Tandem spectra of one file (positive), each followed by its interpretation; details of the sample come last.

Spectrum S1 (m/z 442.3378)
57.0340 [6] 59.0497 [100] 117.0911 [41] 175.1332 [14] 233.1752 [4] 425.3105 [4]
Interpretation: Likely PPG (7), CC(O)COC(C)COC(C)COC(C)COC(C)COC(C)COC(C)CO (C21H44O8, [M+NH4]+). Eluted at 255 s.
Annotated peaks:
  175.1332 = C9H19O3+
  117.0911 = C6H13O2+
  59.0497 = C3H7O+
  57.0340 = C3H5O+
Candidates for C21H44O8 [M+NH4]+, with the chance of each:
  PPG (7), CC(O)COC(C)COC(C)COC(C)COC(C)COC(C)COC(C)CO, p=86%
  CC(O)COCC(C)OCC(C)OCC(C)OCC(C)OCC(C)OCC(C)O, p=3%
  none of these, p=11%

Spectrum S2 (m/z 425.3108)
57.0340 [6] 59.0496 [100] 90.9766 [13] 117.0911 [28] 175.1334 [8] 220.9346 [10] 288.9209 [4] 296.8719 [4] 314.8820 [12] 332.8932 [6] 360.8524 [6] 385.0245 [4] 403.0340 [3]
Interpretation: Likely PPG (7), CC(O)COC(C)COC(C)COC(C)COC(C)COC(C)COC(C)CO (C21H44O8, [M+H]+). Eluted at 255 s.
Annotated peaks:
  175.1334 = C9H19O3+
  117.0911 = C6H13O2+
  59.0496 = C3H7O+
  57.0340 = C3H5O+
Candidates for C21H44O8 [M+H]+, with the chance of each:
  PPG (7), CC(O)COC(C)COC(C)COC(C)COC(C)COC(C)COC(C)CO, p=72%
  none of these, p=28%

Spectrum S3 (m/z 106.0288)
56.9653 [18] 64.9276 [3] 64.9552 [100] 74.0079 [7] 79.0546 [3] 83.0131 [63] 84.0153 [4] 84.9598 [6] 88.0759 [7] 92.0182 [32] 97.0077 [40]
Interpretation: No annotation. Eluted at 256 s.

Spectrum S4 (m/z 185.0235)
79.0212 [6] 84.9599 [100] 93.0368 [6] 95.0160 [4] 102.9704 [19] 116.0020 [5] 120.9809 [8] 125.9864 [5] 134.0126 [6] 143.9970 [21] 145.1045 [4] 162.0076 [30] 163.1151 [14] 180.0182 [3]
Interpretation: Likely calcium adduct ion: CaC5H9N2O3+. Eluted at 257 s.

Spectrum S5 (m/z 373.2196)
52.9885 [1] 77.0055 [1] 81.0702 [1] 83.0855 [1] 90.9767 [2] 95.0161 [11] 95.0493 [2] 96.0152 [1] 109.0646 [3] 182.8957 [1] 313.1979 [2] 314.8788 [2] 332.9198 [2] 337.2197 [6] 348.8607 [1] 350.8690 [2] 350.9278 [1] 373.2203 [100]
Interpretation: Neutral losses: C2H4O2 to 313.1979. Low-mass fragments fit 83.0855 C6H11+, 81.0702 C6H9+. Eluted at 257 s.

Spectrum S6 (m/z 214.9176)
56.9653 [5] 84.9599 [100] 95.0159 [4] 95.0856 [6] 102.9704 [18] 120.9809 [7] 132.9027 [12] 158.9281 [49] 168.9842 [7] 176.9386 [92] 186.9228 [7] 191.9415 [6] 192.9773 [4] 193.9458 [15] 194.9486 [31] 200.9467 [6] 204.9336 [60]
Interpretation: Likely inorganic or metal-containing ion. Eluted at 258 s.

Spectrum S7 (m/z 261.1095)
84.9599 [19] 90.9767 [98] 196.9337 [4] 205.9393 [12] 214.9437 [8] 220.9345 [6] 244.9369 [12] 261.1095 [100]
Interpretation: Likely inorganic or metal-containing ion. Eluted at 258 s.

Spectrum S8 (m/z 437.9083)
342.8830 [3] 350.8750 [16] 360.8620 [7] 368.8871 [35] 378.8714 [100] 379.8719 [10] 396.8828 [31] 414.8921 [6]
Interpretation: Likely inorganic or metal-containing ion. Eluted at 258 s.

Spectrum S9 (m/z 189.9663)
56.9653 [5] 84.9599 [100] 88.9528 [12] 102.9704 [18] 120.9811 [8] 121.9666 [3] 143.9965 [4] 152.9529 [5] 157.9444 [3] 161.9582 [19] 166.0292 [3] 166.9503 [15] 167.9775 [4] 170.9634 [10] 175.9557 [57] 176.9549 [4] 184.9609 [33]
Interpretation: Likely inorganic or metal-containing ion. Eluted at 259 s.

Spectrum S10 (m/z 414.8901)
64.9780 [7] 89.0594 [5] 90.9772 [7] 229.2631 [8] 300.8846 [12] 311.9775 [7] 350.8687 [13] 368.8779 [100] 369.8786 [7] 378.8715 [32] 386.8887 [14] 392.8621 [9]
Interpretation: Likely inorganic or metal-containing ion. Eluted at 259 s.

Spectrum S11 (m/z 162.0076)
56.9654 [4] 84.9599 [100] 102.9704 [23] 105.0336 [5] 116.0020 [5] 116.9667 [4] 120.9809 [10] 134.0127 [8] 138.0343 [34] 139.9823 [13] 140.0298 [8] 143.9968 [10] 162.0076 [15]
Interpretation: Likely metal adduct ion. Eluted at 260 s.

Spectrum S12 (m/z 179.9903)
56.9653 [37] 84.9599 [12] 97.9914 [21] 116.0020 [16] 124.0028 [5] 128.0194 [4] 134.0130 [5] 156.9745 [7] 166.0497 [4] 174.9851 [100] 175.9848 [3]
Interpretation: Likely calcium adduct ion: CaC5H6N3S+. Eluted at 261 s.

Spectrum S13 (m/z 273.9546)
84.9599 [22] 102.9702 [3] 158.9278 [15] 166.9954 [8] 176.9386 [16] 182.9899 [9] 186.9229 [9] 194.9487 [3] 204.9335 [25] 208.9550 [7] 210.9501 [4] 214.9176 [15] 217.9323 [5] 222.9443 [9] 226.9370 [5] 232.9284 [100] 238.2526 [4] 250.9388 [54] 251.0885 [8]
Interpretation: Likely inorganic or metal-containing ion. Eluted at 262 s.

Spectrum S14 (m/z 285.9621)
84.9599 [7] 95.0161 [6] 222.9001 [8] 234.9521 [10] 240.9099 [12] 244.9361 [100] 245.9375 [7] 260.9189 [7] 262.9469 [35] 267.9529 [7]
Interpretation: Likely inorganic or metal-containing ion. Eluted at 263 s.

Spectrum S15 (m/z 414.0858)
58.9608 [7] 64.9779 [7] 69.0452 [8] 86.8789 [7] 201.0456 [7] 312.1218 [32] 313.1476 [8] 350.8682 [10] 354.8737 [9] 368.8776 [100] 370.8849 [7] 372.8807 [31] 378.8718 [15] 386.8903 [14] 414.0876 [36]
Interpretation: Likely inorganic or metal-containing ion. Eluted at 264 s.

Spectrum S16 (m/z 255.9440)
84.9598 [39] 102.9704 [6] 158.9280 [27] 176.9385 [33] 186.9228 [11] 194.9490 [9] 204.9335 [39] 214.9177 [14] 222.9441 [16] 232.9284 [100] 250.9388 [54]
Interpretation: Likely inorganic or metal-containing ion. Eluted at 267 s.

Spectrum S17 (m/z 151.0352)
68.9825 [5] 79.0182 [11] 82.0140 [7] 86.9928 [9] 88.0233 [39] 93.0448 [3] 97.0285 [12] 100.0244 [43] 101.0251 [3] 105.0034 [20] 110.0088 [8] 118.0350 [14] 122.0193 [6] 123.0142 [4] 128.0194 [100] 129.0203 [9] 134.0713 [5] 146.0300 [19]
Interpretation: Likely magnesium adduct ion: MgC5H7N2O2+. Eluted at 268 s.

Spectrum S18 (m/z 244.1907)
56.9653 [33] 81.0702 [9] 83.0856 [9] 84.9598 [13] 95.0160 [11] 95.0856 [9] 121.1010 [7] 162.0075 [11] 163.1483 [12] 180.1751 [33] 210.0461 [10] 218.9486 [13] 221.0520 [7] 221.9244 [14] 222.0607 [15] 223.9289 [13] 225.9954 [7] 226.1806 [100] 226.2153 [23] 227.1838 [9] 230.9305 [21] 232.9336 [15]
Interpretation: Tentatively N-Undecanoylglycine, CCCCCCCCCCC(=O)NCC(=O)O or a related isomer (C13H25NO3, [M+H]+). Much of the strong signal is not assigned to this ion. Eluted at 269 s.

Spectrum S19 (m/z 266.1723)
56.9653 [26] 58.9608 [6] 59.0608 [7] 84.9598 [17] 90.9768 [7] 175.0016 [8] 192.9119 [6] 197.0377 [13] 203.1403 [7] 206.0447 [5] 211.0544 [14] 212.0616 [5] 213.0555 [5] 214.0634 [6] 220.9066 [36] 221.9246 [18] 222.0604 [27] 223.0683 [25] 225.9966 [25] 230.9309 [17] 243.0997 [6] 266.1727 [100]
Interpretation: Ion formula probably C13H25NNaO3+. Another ion of the same compound would help confirm this. Much of the strong signal is not assigned to this ion. Eluted at 269 s.

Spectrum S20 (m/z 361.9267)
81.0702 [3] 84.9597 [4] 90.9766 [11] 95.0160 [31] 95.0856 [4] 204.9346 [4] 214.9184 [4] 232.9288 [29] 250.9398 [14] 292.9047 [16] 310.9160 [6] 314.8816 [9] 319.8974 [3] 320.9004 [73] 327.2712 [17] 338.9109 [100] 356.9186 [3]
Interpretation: Likely inorganic or metal-containing ion. Eluted at 270 s.

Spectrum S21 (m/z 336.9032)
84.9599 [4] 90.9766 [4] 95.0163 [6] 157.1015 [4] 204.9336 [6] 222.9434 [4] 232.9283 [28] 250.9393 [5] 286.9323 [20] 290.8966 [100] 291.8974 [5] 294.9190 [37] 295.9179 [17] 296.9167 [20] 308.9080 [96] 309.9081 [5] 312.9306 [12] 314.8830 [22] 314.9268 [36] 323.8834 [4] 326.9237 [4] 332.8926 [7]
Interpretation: Likely inorganic or metal-containing ion. Eluted at 271 s.

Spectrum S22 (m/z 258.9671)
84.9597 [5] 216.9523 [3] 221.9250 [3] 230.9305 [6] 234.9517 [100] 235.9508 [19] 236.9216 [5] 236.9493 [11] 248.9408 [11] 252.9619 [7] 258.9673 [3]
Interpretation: Likely inorganic or metal-containing ion. Eluted at 271 s.

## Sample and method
MS platform: Q Exactive
Study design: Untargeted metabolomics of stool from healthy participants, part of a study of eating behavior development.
Method: C18 RP-UHPLC, Q Exactive, positive mode
Run type: standard
Data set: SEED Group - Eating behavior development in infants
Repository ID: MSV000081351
